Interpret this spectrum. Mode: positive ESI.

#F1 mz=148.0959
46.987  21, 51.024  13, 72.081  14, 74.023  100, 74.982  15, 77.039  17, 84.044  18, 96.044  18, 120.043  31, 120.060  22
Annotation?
Tentative composition C6H14NO3+. It comes off at 1.1 min.
Fragment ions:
72.081 C4H10N+
74.023 C2H4NO2+
77.039 C6H5+
84.044 C4H6NO+
96.044 C5H6NO+

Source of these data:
Organism: Homo sapiens
Instrument: 6545 Q-TOF LC/MS
Dose: 5 uL injection
Method: reversed-phase LC
Project: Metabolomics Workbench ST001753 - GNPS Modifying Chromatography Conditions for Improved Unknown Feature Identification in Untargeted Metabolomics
Tags: GNPS
